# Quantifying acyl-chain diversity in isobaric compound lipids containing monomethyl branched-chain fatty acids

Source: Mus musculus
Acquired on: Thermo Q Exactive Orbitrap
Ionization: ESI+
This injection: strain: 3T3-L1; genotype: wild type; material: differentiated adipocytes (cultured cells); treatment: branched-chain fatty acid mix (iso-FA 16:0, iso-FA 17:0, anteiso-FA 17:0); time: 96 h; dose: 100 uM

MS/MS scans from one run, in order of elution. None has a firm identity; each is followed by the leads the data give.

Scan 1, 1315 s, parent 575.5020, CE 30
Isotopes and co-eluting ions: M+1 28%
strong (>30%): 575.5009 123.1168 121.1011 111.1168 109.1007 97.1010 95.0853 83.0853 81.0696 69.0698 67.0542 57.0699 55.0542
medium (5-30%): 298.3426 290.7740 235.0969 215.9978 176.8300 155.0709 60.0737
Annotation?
Best ion formula, uncertain: C37H67O4+. The call may need more than this one scan.
Peaks: 55.0542 C4H7+; 57.0699 C4H9+; 67.0542 C5H7+; 69.0698 C5H9+; 81.0696 C6H9+; 83.0853 C6H11+; 95.0853 C7H11+; 97.1010 C7H13+; 109.1007 C8H13+; 111.1168 C8H15+; 121.1011 C9H13+; 123.1168 C9H15+; 155.0709 C8H11O3+; 575.5009 C37H67O4+ (precursor)

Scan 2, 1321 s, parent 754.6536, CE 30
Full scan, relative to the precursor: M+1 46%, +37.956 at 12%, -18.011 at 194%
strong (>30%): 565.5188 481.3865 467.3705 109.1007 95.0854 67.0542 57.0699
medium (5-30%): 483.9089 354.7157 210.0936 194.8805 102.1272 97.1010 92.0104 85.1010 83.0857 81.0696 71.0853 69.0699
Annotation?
Best ion formula, uncertain: C45H88NO7+.
Peaks: 57.0699 C4H9+; 67.0542 C5H7+; 69.0699 C5H9+; 71.0853 C5H11+; 81.0696 C6H9+; 83.0857 C6H11+; 85.1010 C6H13+; 95.0854 C7H11+; 97.1010 C7H13+; 109.1007 C8H13+; 467.3705 C28H51O5+; 481.3865 C29H53O5+; 565.5188 C36H69O4+

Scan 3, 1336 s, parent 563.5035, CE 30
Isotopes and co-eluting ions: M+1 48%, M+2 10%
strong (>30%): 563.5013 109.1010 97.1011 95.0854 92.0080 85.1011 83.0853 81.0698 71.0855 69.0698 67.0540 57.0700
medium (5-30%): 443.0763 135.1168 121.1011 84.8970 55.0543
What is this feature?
Best ion formula, uncertain: C36H67O4+.
Peaks: 55.0543 C4H7+; 57.0700 C4H9+; 67.0540 C5H7+; 69.0698 C5H9+; 71.0855 C5H11+; 81.0698 C6H9+; 83.0853 C6H11+; 85.1011 C6H13+; 95.0854 C7H11+; 97.1011 C7H13+; 109.1010 C8H13+; 121.1011 C9H13+; 135.1168 C10H15+; 563.5013 C36H67O4+ (precursor)

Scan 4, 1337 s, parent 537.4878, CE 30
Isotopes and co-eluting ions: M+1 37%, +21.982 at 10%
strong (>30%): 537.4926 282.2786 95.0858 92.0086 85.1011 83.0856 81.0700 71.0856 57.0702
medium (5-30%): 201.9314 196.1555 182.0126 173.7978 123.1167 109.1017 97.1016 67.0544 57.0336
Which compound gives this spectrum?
Low-mass fragments fit 123.1167 C9H15+, 95.0858 C7H11+, 85.1011 C6H13+, 83.0856 C6H11+, 81.0700 C6H9+, 71.0856 C5H11+, 67.0544 C5H7+, 57.0702 C4H9+, 57.0336 C3H5O+.

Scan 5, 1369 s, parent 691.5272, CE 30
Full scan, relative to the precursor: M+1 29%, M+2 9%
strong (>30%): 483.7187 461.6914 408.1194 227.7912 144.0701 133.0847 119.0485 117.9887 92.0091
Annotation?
The ion is C40H76KO6+. Another ion of the same compound would help confirm this. Some main peaks are unassigned, so the spectrum may be mixed.

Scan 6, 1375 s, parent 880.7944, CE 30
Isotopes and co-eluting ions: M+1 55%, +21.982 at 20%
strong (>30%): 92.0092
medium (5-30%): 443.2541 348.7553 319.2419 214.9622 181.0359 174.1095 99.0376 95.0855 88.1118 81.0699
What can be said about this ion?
Low-mass fragments fit 95.0855 C7H11+, 88.1118 C5H14N+, 81.0699 C6H9+.

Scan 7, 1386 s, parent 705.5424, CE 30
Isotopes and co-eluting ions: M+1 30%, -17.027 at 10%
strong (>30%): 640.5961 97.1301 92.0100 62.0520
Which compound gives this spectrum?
Best ion formula, uncertain: C41H78KO6+. Another ion of the same compound would help confirm this. Some main peaks are unassigned, so the spectrum may be mixed.

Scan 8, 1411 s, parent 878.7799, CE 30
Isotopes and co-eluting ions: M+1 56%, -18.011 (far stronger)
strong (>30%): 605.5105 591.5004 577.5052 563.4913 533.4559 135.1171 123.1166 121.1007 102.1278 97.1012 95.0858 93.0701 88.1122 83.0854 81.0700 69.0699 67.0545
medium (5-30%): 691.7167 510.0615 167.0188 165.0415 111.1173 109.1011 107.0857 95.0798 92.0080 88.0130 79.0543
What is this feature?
Best ion formula, uncertain: C54H104NO7+. Another ion of the same compound would help confirm this.
Peaks: 67.0545 C5H7+; 69.0699 C5H9+; 79.0543 C6H7+; 81.0700 C6H9+; 83.0854 C6H11+; 88.1122 C5H14N+; 93.0701 C7H9+; 95.0858 C7H11+; 97.1012 C7H13+; 102.1278 C6H16N+; 107.0857 C8H11+; 109.1011 C8H13+; 111.1173 C8H15+; 121.1007 C9H13+; 123.1166 C9H15+; 135.1171 C10H15+; 165.0415 C8H7NO3+•; 167.0188 C4H7O7+; 533.4559 C34H61O4+; 563.4913 C35H65NO4+•; 577.5052 C36H67NO4+•; 605.5105 C38H69O5+

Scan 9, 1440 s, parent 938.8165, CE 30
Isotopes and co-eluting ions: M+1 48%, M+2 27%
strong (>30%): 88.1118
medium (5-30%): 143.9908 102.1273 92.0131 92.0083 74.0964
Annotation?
Best ion formula, uncertain: C60H108NO6+.

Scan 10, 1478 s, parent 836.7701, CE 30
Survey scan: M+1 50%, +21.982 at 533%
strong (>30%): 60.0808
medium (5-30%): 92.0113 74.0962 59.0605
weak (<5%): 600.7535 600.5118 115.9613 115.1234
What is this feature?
Best ion formula, uncertain: C52H102NO6+.
Peaks: 60.0808 C3H10N+; 74.0962 C4H12N+

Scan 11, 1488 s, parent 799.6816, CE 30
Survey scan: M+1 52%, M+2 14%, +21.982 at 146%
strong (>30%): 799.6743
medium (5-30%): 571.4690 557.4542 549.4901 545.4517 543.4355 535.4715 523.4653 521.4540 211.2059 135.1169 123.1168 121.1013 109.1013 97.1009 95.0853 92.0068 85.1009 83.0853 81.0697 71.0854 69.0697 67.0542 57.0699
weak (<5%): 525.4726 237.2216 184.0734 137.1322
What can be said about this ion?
Likely formula C49H92O6 ([M+Na]+, ion C49H92NaO6+). Class: Glycerolipids.
Peaks: 57.0699 C4H9+; 67.0542 C5H7+; 69.0697 C5H9+; 71.0854 C5H11+; 81.0697 C6H9+; 83.0853 C6H11+; 85.1009 C6H13+; 95.0853 C7H11+; 97.1009 C7H13+; 109.1013 C8H13+; 121.1013 C9H13+; 123.1168 C9H15+; 135.1169 C10H15+; 137.1322 C10H17+; 184.0734 C9H12O4+•; 211.2059 C14H27O+; 237.2216 C16H29O+; 535.4715 C34H63O4+; 543.4355 C33H60NaO4+; 545.4517 C33H62NaO4+; 557.4542 C34H62NaO4+; 571.4690 C35H64NaO4+; 799.6743 C49H92NaO6+ (precursor)

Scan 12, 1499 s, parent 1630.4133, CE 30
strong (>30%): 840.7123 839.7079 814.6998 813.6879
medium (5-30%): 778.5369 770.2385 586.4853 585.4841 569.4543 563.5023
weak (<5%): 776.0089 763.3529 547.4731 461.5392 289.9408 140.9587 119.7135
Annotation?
Best ion formula, uncertain: C104H189O12+. Another ion of the same compound would help confirm this. Some main peaks are unassigned, so the spectrum may be mixed.

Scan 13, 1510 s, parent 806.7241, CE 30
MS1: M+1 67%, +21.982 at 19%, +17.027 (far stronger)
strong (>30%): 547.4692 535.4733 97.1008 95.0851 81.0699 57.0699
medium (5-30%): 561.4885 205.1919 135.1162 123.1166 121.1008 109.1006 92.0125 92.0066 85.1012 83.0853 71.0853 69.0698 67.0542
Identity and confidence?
The ion is C50H96NO6+. Class: Glycerolipids.
Peaks: 57.0699 C4H9+; 67.0542 C5H7+; 69.0698 C5H9+; 71.0853 C5H11+; 81.0699 C6H9+; 83.0853 C6H11+; 85.1012 C6H13+; 95.0851 C7H11+; 97.1008 C7H13+; 109.1006 C8H13+; 121.1008 C9H13+; 123.1166 C9H15+; 135.1162 C10H15+; 547.4692 C35H63O4+

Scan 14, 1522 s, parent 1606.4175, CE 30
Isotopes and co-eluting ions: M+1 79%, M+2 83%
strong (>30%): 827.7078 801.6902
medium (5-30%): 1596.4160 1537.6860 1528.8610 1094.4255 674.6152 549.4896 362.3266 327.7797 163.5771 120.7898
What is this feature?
Best ion formula, uncertain: C102H189O12+. Another ion of the same compound would help confirm this. Some main peaks are unassigned, so the spectrum may be mixed.

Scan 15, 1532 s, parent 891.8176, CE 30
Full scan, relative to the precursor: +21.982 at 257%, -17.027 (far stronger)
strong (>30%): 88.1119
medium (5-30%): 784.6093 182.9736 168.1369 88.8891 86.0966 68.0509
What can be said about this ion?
Best ion formula, uncertain: C56H108NO6+. The selected precursor is its M+1 isotope peak.
